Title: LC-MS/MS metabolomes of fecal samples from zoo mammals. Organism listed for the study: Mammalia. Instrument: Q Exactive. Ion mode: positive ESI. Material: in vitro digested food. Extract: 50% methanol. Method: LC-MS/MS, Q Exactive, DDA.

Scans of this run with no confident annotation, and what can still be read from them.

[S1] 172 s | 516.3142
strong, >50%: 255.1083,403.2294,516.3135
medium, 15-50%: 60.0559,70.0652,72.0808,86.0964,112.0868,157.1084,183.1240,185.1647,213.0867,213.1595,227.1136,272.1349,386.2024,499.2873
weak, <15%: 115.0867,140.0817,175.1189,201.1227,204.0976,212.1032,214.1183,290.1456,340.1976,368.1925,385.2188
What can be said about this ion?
Ion formula probably C22H42N7O7+.
Fragment ions: 70.0652 C4H8N+; 72.0808 C4H10N+; 86.0964 C5H12N+; 112.0868 C5H10N3+; 115.0867 C5H11N2O+; 140.0817 C6H10N3O+; 157.1084 C6H13N4O+; 175.1189 C6H15N4O2+; 183.1240 C8H15N4O+; 185.1647 C10H21N2O+; 201.1227 C9H17N2O3+; 204.0976 C7H14N3O4+; 212.1032 C9H14N3O3+; 213.0867 C9H13N2O4+; 213.1595 C11H21N2O2+; 214.1183 C9H16N3O3+; 227.1136 C9H15N4O3+; 255.1083 C10H15N4O4+; 272.1349 C10H18N5O4+; 290.1456 C10H20N5O5+; 340.1976 C15H26N5O4+; 368.1925 C16H26N5O5+; 385.2188 C16H29N6O5+; 386.2024 C16H28N5O6+; 403.2294 C16H31N6O6+; 499.2873 C22H39N6O7+; 516.3135 precursor

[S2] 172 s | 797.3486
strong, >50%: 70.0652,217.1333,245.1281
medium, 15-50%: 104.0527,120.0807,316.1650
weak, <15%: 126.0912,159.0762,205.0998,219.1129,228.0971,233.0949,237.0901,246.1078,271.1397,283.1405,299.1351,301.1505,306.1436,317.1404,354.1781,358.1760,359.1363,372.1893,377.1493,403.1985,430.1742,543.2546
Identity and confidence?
Small ions: 159.0762 C6H11N2O3+, 126.0912 C7H12NO+, 120.0807 C8H10N+, 70.0652 C4H8N+. Formula: undetermined. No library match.

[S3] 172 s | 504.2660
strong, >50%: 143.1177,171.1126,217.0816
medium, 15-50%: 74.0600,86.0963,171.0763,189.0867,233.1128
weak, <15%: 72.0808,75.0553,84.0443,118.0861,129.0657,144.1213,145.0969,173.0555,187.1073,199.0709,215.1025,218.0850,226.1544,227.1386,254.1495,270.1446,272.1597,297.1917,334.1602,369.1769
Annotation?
Likely formula C21H37N5O9 ([M+H]+, ion C21H38N5O9+). Likely class: Polypeptides. A better scan would help confirm this.
Fragment ions: 72.0808 C4H10N+; 74.0600 C3H8NO+; 75.0553 C2H7N2O+; 84.0443 C4H6NO+; 86.0963 C5H12N+; 118.0861 C5H12NO2+; 129.0657 C5H9N2O2+; 143.1177 C7H15N2O+; 145.0969 C6H13N2O2+; 171.0763 C7H11N2O3+; 171.1126 C8H15N2O2+; 173.0555 C6H9N2O4+; 187.1073 C8H15N2O3+; 189.0867 C7H13N2O4+; 199.0709 C8H11N2O4+; 217.0816 C8H13N2O5+; 233.1128 C9H17N2O5+; 272.1597 C12H22N3O4+; 334.1602 C13H24N3O7+
